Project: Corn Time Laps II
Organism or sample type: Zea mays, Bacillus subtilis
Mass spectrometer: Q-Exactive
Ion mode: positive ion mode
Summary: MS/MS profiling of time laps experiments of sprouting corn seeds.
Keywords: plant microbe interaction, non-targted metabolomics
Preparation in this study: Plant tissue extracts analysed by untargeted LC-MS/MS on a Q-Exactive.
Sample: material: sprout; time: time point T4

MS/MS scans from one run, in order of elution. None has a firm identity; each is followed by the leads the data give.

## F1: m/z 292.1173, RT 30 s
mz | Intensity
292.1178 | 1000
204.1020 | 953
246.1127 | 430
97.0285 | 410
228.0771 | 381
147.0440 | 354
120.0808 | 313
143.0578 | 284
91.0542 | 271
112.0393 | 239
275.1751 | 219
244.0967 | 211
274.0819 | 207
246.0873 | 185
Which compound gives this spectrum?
Best ion formula, uncertain: C15H18NO5+. This scan alone may not settle the call. Confidence 0.75.
Peak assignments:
m/z 292.1178 C15H18NO5+ (precursor)
m/z 246.1127 C14H16NO3+ (loss of CH2O2)
m/z 244.0967 C14H14NO3+ (loss of CH4O2)
m/z 204.1020 C12H14NO2+ (loss of C3H4O3)
m/z 147.0440 C9H7O2+
m/z 120.0808 C8H10N+
m/z 112.0393 C5H6NO2+
m/z 97.0285 C5H5O2+
m/z 91.0542 C7H7+

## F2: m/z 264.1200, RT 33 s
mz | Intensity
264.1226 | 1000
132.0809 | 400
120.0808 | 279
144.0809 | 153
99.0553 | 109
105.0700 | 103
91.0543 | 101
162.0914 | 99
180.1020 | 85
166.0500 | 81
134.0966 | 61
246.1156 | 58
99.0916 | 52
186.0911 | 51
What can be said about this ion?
Small ions: 134.0966 C9H12N+, 120.0808 C8H10N+, 105.0700 C8H9+, 99.0916 C5H11N2+, 99.0553 C4H7N2O+, 91.0543 C7H7+. Possible markers: 120.0808 (phenylalanine immonium), 91.0543 (benzyl or tropylium). No formula scored well. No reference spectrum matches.

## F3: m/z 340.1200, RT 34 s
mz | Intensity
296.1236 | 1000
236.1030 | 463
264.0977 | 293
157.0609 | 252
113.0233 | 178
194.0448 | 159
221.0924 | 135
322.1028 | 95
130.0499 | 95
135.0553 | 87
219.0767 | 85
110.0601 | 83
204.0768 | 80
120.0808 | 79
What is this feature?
Small ions: 130.0499 C5H8NO3+, 120.0808 C8H10N+, 113.0233 C5H5O3+, 110.0601 C6H8NO+. No formula scored well. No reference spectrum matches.

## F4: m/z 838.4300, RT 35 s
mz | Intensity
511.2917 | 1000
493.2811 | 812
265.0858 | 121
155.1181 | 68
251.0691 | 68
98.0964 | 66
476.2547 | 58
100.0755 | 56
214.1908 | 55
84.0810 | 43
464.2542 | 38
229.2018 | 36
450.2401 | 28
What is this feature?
Small ions: 155.1181 C8H15N2O+, 100.0755 C5H10NO+, 98.0964 C6H12N+. No formula scored well. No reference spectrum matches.

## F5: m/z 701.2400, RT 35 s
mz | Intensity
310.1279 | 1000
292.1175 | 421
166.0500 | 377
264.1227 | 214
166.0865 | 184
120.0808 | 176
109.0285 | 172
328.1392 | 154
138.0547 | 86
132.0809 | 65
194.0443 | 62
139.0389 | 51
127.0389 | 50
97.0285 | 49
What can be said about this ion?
Small ions: 139.0389 C7H7O3+, 138.0547 C7H8NO2+, 132.0809 C9H10N+, 127.0389 C6H7O3+, 120.0808 C8H10N+, 109.0285 C6H5O2+. Possible markers: 120.0808 (phenylalanine immonium). Formula candidates: C30H41N2O17+, score 0.41. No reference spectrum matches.

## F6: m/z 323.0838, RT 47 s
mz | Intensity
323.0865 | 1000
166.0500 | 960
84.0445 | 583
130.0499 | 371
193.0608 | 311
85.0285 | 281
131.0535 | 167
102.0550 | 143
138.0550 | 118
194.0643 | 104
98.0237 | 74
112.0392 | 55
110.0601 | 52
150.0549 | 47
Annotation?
Small ions: 138.0550 C7H8NO2+, 130.0499 C5H8NO3+, 112.0392 C5H6NO2+, 110.0601 C6H8NO+, 102.0550 C4H8NO2+, 98.0237 C4H4NO2+, 85.0285 C4H5O2+, 84.0445 C4H6NO+. Possible markers: 84.0445 (glutamate or glutamine fragment). No formula scored well. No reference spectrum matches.

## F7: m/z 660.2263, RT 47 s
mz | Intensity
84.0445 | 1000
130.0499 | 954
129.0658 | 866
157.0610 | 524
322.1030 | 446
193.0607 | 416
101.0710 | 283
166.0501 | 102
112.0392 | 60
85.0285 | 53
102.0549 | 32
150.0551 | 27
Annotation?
Small ions: 157.0610 C6H9N2O3+, 130.0499 C5H8NO3+, 129.0658 C5H9N2O2+, 112.0392 C5H6NO2+, 101.0710 C4H9N2O+, 85.0285 C4H5O2+, 84.0445 C4H6NO+. Possible markers: 84.0445 (glutamate or glutamine fragment). No formula scored well. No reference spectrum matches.

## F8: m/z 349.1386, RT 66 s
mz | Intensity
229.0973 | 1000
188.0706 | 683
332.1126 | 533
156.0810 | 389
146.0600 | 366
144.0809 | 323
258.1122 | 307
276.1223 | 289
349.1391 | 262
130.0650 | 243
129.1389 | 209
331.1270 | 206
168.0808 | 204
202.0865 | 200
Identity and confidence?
Likely formula C17H20N2O6 ([M+H]+, ion C17H21N2O6+). Confidence 0.81.
Peak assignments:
m/z 349.1391 C17H21N2O6+ (precursor)
m/z 332.1126 C17H18NO6+ (loss of NH3)
m/z 276.1223 C15H18NO4+ (loss of C2H3NO2)
m/z 258.1122 C15H16NO3+ (loss of C2H5NO3)
m/z 229.0973 C13H13N2O2+
m/z 202.0865 C12H12NO2+
m/z 188.0706 C11H10NO2+
m/z 168.0808 C12H10N+
m/z 156.0810 C11H10N+
m/z 146.0600 C9H8NO+
m/z 144.0809 C10H10N+
m/z 130.0650 C9H8N+

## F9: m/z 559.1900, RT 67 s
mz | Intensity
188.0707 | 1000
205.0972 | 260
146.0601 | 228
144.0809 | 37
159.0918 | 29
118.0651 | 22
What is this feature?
Formula candidates: C20H36N2O14P+, score 0.14; C25H32N2NaO11+, score 0.10. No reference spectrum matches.

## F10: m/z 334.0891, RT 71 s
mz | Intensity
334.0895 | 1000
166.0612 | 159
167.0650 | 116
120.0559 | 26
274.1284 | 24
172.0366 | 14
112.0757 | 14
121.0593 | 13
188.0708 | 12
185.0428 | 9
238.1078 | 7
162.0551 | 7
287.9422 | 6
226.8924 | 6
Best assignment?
Small ions: 120.0559 C6H6N3+, 112.0757 C6H10NO+. No formula scored well. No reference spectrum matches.

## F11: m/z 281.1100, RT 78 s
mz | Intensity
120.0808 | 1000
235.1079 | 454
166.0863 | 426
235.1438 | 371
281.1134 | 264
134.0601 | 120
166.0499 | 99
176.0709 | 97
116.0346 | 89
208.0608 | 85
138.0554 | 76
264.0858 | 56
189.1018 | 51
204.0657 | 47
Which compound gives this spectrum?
Small ions: 138.0554 C7H8NO2+, 120.0808 C8H10N+, 116.0346 C4H6NO3+. Possible markers: 120.0808 (phenylalanine immonium). No formula scored well. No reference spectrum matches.

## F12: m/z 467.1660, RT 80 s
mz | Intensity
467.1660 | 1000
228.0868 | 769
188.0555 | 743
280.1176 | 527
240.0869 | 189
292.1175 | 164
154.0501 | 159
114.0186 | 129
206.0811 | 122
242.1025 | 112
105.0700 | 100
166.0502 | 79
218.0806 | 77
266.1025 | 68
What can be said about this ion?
Formula candidates: C21H27N2O10+, score 0.67. Top candidate: [M+H]+ of C21H26N2O10. If C21H27N2O10+: fragment formulas: 292.1175 C15H18NO5+, 280.1176 C14H18NO5+, 266.1025 C13H16NO5+, 242.1025 C11H16NO5+, 240.0869 C11H14NO5+, 228.0868 C10H14NO5+, 218.0806 C12H12NO3+, 206.0811 C11H12NO3+, 188.0555 C7H10NO5+, 166.0502 C8H8NO3+, 154.0501 C7H8NO3+, 114.0186 C4H4NO3+, 105.0700 C8H9+. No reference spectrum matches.

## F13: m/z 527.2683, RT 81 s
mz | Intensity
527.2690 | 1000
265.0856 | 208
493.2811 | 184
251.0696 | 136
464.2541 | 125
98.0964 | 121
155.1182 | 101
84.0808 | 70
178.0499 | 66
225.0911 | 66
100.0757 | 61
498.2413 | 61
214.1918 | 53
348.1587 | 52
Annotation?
Precursor loses H2S to 493.2811. Formula candidates: C28H39N4O4S+, score 0.55. Top candidate: [M+H]+ of C28H38N4O4S. If C28H39N4O4S+: peaks explained: 498.2413 C27H36N3O4S+, 493.2811 C28H37N4O4+, 464.2541 C27H34N3O4+, 348.1587 C22H22NO3+, 265.0856 C17H13O3+, 251.0696 C16H11O3+, 214.1918 C11H24N3O+, 178.0499 C9H8NO3+, 155.1182 C8H15N2O+, 100.0757 C5H10NO+, 98.0964 C6H12N+, 84.0808 C5H10N+. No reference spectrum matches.

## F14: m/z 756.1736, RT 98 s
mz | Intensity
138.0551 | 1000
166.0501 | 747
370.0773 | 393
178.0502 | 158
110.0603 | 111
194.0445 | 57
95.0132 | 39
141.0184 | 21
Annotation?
Small ions: 138.0551 C7H8NO2+, 110.0603 C6H8NO+. Formula candidates: C42H30NO13+, score 0.13. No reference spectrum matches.

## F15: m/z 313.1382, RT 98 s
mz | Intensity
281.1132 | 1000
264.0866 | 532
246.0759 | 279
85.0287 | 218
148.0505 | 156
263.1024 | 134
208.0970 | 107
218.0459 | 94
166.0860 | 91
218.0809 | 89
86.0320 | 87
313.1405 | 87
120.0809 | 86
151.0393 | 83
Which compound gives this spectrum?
Precursor loses CH4O to 281.1132. Small ions: 120.0809 C8H10N+, 85.0287 C4H5O2+. Formula candidates: C14H21N2O6+, score 0.09. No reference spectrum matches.

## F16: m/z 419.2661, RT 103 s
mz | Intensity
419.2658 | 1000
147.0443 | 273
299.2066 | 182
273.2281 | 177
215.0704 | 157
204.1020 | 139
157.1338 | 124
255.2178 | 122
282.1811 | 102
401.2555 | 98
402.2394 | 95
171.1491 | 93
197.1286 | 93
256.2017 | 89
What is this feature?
Likely formula C22H34N4O4 ([M+H]+, ion C22H35N4O4+). Confidence 0.86.
Peak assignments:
m/z 419.2658 C22H35N4O4+ (precursor)
m/z 402.2394 C22H32N3O4+ (loss of NH3)
m/z 401.2555 C22H33N4O3+ (loss of H2O)
m/z 282.1811 C14H24N3O3+
m/z 273.2281 C13H29N4O2+
m/z 256.2017 C13H26N3O2+
m/z 255.2178 C13H27N4O+
m/z 215.0704 C13H11O3+
m/z 204.1020 C12H14NO2+
m/z 197.1286 C10H17N2O2+
m/z 171.1491 C9H19N2O+
m/z 157.1338 C8H17N2O+
m/z 147.0443 C9H7O2+

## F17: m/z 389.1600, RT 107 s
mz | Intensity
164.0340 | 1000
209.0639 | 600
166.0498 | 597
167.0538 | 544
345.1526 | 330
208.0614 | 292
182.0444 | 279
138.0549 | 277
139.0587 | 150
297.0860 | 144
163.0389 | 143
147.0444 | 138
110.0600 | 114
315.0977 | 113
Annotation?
Small ions: 138.0549 C7H8NO2+, 110.0600 C6H8NO+. No formula scored well. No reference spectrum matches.

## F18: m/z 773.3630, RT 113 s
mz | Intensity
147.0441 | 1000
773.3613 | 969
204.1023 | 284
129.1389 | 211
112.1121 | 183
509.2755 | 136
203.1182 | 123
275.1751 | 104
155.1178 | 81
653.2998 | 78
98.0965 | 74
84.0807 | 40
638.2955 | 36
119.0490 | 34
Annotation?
Small ions: 155.1178 C8H15N2O+, 129.1389 C7H17N2+, 112.1121 C7H14N+, 98.0965 C6H12N+. No formula scored well. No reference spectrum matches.

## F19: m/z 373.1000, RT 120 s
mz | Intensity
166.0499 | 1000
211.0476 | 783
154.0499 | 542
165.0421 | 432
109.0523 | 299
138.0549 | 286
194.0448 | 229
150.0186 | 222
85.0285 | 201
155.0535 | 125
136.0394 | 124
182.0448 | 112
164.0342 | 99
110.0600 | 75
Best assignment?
Precursor loses C6H10O5 to 211.0476. Small ions: 154.0499 C7H8NO3+, 138.0549 C7H8NO2+, 110.0600 C6H8NO+, 85.0285 C4H5O2+. Formula candidates: C16H18N2NaO7+, score 0.09. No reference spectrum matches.

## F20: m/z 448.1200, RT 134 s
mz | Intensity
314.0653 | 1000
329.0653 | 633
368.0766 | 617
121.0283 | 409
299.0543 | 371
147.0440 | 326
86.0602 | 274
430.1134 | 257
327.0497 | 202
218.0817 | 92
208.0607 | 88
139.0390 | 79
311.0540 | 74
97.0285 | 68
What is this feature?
Formula candidates: C19H23NNaO10+, score 0.60; C22H20F2NO7+, score 0.29. Top candidate: [M+Na]+ of C19H23NO10. If C19H23NNaO10+: main product ions: 329.0653 C17H13O7+, 327.0497 C17H11O7+, 314.0653 C16H12NO6+, 299.0543 C16H11O6+, 218.0817 C12H12NO3+, 208.0607 C10H10NO4+, 147.0440 C9H7O2+, 139.0390 C7H7O3+, 121.0283 C7H5O2+, 97.0285 C5H5O2+, 86.0602 C4H8NO+. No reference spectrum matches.

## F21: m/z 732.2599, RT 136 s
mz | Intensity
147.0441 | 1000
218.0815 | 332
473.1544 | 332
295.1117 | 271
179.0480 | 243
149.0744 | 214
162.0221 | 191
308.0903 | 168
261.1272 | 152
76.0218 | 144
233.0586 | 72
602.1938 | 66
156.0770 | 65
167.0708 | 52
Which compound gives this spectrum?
Small ions: 167.0708 C9H11O3+, 156.0770 C6H10N3O2+. No formula scored well. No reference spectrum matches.

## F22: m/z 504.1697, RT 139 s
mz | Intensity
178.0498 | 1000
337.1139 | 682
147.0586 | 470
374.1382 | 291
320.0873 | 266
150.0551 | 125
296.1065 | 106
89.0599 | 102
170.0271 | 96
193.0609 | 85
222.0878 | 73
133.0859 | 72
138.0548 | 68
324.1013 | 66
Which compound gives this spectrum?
Small ions: 138.0548 C7H8NO2+, 133.0859 C6H13O3+, 89.0599 C4H9O2+. No formula scored well. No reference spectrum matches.

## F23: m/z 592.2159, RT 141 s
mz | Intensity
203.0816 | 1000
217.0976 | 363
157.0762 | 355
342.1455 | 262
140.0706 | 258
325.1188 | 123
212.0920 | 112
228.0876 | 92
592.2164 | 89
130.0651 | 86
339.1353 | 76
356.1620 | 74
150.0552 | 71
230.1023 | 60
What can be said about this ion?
Small ions: 157.0762 C10H9N2+, 140.0706 C7H10NO2+, 130.0651 C9H8N+. No formula scored well. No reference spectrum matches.

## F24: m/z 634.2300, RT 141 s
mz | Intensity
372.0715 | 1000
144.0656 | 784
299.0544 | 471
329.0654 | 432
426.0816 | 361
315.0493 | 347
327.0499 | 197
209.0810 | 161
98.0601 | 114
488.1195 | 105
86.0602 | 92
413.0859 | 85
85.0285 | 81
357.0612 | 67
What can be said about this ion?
Small ions: 144.0656 C6H10NO3+, 98.0601 C5H8NO+, 86.0602 C4H8NO+, 85.0285 C4H5O2+. Formula candidates: C34H36NO11+, score 0.16. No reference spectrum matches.

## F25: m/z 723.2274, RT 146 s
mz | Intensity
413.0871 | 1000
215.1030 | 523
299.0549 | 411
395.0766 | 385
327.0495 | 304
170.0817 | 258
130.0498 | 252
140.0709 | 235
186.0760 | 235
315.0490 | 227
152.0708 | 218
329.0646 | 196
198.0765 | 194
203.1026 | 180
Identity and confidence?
Small ions: 170.0817 C8H12NO3+, 152.0708 C8H10NO2+, 140.0709 C7H10NO2+, 130.0498 C5H8NO3+. No formula scored well. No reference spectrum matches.

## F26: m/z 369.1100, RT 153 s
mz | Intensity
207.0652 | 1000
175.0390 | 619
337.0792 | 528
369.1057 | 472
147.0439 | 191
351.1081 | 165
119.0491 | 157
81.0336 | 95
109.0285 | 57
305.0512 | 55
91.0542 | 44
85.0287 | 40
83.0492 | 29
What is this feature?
Small ions: 109.0285 C6H5O2+, 81.0336 C5H5O+. No formula scored well. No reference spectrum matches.

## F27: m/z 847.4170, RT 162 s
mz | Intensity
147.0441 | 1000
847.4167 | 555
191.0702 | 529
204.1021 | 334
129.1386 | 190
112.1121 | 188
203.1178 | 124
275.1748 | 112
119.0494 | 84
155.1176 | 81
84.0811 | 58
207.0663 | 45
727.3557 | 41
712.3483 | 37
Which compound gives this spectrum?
Small ions: 129.1386 C7H17N2+, 112.1121 C7H14N+, 84.0811 C5H10N+. No formula scored well. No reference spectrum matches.

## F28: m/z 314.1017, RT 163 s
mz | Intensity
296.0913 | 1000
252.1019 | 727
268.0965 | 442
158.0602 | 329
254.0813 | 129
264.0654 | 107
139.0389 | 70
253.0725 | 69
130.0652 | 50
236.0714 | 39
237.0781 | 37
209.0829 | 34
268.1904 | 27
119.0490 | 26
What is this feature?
Likely formula C17H15NO5 ([M+H]+, ion C17H16NO5+). Confidence 0.90.
Peak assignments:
m/z 296.0913 C17H14NO4+ (loss of H2O)
m/z 268.0965 C16H14NO3+ (loss of CH2O2)
m/z 264.0654 C16H10NO3+ (loss of CH6O2)
m/z 254.0813 C15H12NO3+ (loss of C2H4O2)
m/z 252.1019 C16H14NO2+ (loss of CH2O3)
m/z 158.0602 C10H8NO+
m/z 139.0389 C7H7O3+
m/z 130.0652 C9H8N+

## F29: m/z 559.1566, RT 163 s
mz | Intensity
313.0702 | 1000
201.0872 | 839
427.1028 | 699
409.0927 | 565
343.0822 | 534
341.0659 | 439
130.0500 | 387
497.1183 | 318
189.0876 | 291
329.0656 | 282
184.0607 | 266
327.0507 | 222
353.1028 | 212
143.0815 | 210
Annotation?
Best ion formula, uncertain: C26H32KO11+. This ion alone may not settle the call.
